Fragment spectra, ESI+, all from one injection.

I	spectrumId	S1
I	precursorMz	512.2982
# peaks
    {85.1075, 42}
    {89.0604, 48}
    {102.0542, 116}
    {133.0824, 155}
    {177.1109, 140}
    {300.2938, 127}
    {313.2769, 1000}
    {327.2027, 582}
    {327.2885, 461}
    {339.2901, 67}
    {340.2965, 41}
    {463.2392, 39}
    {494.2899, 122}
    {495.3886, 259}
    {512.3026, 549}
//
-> Mass differences fit H2O to 494.2899. Ranked ion formulas (unconfirmed): C30H42NO6+ (score 0.87, explains 70%). Assuming C30H42NO6+: fragments: 494.2899 C30H40NO5+, 102.0542 C4H8NO2+. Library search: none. Eluted at 1.4 min.

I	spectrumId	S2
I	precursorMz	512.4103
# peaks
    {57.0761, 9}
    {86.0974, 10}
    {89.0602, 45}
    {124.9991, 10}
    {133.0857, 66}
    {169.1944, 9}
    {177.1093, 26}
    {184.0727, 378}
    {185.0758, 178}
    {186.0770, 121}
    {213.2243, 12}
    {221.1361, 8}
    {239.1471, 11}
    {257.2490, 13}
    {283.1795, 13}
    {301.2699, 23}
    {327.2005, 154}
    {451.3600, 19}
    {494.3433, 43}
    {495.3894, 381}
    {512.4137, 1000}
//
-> By mass alone: 133.0857 C6H13O3+, 89.0602 C4H9O2+. Commonly read as 133.0857 (polyethylene glycol unit), though other structures fit. No formula scored well. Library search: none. Eluted at 1.7 min.

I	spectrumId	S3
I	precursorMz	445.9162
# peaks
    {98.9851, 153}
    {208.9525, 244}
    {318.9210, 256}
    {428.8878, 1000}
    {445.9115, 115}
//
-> [M+NH4]+ of C9H15Cl6O4P, probably Tris(1,3-dichloro-2-propyl) phosphate, O=P(OC(CCl)CCl)(OC(CCl)CCl)OC(CCl)CCl. Likely class: Organic phosphoric acids and derivatives. Eluted at 0.8 min.
Chance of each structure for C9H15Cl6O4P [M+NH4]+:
Tris(1,3-dichloro-2-propyl) phosphate, O=P(OC(CCl)CCl)(OC(CCl)CCl)OC(CCl)CCl 0.74
tris(2,3-dichloropropyl) phosphate, O=P(OCC(Cl)CCl)(OCC(Cl)CCl)OCC(Cl)CCl 0.07
not listed 0.19
Peaks:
445.9115 C9H19Cl6NO4P+ (precursor)
428.8878 C9H16Cl6O4P+ loss of NH3
208.9525 C3H8Cl2O4P+

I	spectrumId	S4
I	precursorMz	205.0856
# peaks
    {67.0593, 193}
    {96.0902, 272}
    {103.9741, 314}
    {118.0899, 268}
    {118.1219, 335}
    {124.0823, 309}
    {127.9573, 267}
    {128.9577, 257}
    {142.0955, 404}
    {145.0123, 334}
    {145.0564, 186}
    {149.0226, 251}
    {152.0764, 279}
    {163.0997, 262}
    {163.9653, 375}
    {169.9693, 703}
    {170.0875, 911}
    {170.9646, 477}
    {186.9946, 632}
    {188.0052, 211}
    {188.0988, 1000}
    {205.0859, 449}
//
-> Mass differences fit C4H8 to 149.0226. No formula scored well. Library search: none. Eluted at 2.2 min.

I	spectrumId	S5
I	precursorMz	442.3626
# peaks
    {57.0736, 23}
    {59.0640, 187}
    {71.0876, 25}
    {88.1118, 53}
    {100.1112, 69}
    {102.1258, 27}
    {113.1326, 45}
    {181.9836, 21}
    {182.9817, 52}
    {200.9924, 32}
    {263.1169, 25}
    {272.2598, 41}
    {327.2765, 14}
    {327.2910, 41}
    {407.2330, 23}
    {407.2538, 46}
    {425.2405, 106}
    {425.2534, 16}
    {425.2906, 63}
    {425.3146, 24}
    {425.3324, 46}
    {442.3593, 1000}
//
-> By mass alone: 113.1326 C8H17+, 100.1112 C6H14N+, 88.1118 C5H14N+. No formula scored well. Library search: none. Eluted at 1.0 min.

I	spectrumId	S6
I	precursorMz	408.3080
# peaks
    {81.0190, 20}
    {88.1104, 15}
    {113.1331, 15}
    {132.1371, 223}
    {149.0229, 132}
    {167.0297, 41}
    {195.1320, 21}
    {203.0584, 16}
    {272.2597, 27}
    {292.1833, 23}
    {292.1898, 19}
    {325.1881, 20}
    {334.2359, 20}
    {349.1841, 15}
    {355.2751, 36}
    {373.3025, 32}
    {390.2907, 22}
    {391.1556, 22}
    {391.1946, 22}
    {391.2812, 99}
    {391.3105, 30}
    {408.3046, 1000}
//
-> Mass differences fit NH3 to 391.2812. By mass alone: 132.1371 C7H18NO+, 113.1331 C8H17+. No formula scored well. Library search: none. Eluted at 0.9 min.

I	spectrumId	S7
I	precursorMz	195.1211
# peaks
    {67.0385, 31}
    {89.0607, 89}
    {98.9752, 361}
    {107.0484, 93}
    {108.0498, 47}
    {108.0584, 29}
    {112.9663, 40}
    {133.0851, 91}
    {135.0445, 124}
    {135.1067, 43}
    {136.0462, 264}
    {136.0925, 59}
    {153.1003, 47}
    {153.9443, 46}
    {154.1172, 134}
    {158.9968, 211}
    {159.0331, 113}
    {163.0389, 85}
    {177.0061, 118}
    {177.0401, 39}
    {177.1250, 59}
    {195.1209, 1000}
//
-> No formula scored well. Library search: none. Eluted at 0.1 min.

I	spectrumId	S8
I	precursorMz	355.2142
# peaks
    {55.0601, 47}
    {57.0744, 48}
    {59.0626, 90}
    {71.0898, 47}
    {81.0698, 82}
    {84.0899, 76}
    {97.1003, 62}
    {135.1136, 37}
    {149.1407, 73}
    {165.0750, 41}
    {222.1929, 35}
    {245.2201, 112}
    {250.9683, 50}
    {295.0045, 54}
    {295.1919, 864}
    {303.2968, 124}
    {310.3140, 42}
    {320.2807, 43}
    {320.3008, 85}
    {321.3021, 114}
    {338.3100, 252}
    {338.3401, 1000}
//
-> By mass alone: 97.1003 C7H13+, 81.0698 C6H9+. No formula scored well. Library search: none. Eluted at 2.3 min.

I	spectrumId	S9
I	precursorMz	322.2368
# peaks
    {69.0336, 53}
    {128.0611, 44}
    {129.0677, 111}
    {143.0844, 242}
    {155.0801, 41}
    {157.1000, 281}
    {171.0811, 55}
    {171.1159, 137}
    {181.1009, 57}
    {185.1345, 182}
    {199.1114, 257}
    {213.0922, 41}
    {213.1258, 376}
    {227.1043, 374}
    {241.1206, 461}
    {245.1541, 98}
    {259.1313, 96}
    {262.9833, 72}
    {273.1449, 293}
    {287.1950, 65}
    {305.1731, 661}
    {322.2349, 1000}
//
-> Best ion formula, uncertain: C19H32NO3+. Much of the strong signal is not assigned to this ion. Eluted at 0.9 min.

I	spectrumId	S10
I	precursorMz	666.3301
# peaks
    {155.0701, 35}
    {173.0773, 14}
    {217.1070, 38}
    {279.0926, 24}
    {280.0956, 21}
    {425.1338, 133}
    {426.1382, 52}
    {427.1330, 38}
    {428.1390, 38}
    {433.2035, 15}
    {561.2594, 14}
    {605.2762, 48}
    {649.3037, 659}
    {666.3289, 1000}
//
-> Best ion formula, uncertain: C30H52NO15+. This spectrum alone may not be enough to confirm it. Eluted at 0.5 min.
Chance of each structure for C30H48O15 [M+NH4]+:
O=C1CCCCC(=O)OCCOCCOC(=O)CCCCC(=O)OCCOCCOC(=O)CCCCC(=O)OCCOCCO1 (in silico) 0.11
not listed 0.89
Peaks:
666.3289 C30H52NO15+ (precursor)
649.3037 C30H49O15+ loss of NH3
605.2762 C28H45O14+ loss of C2H7NO
428.1390 C15H26NO13+
217.1070 C10H17O5+
155.0701 C8H11O3+

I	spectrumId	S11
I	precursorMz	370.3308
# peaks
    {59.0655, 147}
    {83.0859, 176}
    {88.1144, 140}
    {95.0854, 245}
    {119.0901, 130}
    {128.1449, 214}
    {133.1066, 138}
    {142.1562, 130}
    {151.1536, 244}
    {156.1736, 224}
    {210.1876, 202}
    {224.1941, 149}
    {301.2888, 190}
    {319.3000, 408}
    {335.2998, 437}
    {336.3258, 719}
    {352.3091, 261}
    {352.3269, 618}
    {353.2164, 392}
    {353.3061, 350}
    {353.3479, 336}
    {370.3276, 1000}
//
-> By mass alone: 156.1736 C10H22N+, 95.0854 C7H11+, 83.0859 C6H11+. No formula scored well. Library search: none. Eluted at 1.9 min.

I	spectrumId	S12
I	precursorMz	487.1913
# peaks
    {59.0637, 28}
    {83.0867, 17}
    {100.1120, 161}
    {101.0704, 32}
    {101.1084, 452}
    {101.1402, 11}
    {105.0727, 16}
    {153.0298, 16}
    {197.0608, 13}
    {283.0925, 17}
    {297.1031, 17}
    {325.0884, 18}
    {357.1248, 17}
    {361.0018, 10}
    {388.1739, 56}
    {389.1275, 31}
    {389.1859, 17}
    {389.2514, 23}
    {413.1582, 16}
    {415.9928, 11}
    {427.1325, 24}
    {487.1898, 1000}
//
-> By mass alone: 101.0704 C4H9N2O+, 100.1120 C6H14N+. No formula scored well. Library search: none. Eluted at 0.5 min.

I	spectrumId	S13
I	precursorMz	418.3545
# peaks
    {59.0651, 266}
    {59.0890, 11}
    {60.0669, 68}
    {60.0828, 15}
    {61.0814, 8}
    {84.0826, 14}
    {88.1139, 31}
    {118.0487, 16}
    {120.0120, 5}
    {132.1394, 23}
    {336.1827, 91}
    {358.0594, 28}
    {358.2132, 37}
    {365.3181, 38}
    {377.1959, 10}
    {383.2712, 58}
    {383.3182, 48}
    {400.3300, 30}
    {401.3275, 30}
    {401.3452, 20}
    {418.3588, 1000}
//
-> Mass differences fit NH3 to 401.3275, H2O + NH3 to 383.3182. By mass alone: 118.0487 C4H8NO3+. No formula scored well. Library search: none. Eluted at 2.4 min.

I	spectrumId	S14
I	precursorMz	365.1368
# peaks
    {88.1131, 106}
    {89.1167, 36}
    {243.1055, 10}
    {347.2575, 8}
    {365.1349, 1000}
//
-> Best ion formula, uncertain: C20H22NaO5+. This ion alone may not settle the call. Eluted at 0.9 min.

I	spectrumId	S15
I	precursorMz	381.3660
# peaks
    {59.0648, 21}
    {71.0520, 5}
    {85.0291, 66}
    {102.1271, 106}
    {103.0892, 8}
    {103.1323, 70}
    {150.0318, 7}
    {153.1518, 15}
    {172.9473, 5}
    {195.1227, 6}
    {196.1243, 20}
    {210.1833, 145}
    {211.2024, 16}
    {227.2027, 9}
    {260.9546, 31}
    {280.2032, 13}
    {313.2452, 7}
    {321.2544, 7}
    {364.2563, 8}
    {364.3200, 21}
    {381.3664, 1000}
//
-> By mass alone: 102.1271 C6H16N+, 85.0291 C4H5O2+. No formula scored well. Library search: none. Eluted at 1.1 min.

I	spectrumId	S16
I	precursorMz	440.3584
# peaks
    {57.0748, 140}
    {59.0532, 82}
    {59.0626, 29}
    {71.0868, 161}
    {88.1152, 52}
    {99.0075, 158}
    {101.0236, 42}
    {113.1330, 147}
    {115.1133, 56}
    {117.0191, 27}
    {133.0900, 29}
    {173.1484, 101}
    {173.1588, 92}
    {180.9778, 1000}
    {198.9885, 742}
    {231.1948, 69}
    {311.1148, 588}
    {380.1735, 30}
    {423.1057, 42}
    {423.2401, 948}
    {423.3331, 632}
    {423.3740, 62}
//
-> Mass differences fit NH3 to 423.3331. By mass alone: 113.1330 C8H17+, 99.0075 C4H3O3+. No formula scored well. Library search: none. Eluted at 1.0 min.

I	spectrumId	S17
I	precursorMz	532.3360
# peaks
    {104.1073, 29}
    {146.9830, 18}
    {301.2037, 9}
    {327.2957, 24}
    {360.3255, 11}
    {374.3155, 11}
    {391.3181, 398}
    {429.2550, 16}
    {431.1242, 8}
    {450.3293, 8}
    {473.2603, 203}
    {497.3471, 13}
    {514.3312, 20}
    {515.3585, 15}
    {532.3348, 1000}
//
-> Best ion formula, uncertain: C27H51NO7P+. Likely class: Glycerophospholipids. Eluted at 2.2 min.
Peaks:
532.3348 C27H51NO7P+ (precursor)
429.2550 C26H38O3P+
391.3181 C25H43O3+
146.9830 C4H4O4P+
104.1073 C5H14NO+

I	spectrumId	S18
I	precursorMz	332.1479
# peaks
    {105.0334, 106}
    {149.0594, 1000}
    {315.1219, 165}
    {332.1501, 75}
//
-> [M+NH4]+ of C18H18O5, probably Diethylene glycol dibenzoate, O=C(OCCOCCOC(=O)c1ccccc1)c1ccccc1. Likely class: Benzene and substituted derivatives. Eluted at 0.7 min.
Chance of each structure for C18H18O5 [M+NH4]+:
Diethylene glycol dibenzoate, O=C(OCCOCCOC(=O)c1ccccc1)c1ccccc1 0.87
not listed 0.13
Peaks:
332.1501 C18H22NO5+ (precursor)
315.1219 C18H19O5+ loss of NH3
149.0594 C9H9O2+
105.0334 C7H5O+ benzoyl

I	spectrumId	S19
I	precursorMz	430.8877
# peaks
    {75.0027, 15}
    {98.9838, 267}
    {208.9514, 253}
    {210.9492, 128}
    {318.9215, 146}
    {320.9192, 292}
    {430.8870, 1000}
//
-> Reads as inorganic or metal-containing ion. Eluted at 0.8 min.

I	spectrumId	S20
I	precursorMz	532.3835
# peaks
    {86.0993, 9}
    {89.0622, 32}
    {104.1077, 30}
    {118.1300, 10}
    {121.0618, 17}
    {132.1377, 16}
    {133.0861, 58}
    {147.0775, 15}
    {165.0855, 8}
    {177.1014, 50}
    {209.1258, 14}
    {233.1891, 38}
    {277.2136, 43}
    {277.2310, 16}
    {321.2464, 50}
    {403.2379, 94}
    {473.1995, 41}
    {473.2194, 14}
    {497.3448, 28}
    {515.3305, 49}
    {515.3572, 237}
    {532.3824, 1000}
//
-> Mass differences fit NH3 to 515.3572, H2O + NH3 to 497.3448. By mass alone: 133.0861 C6H13O3+, 132.1377 C7H18NO+. Commonly read as 133.0861 (polyethylene glycol unit), though other structures fit. No formula scored well. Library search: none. Eluted at 1.1 min.

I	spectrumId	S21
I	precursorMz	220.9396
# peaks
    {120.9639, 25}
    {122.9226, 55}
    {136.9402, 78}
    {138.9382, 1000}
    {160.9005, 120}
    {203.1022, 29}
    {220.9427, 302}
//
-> Reads as inorganic or metal-containing ion. Eluted at 0.4 min.

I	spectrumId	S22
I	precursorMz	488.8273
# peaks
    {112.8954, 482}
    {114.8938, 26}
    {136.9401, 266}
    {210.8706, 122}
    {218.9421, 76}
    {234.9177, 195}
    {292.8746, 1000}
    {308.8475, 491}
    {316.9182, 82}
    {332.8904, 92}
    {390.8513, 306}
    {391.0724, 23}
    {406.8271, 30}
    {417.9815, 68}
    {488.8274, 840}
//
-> Reads as inorganic or metal-containing ion. Eluted at 0.4 min.

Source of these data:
Sample origin: Homo sapiens
Material: cultured cells
Genotype: scrambled shRNA control
Strain: GSC 8-11
Dataset: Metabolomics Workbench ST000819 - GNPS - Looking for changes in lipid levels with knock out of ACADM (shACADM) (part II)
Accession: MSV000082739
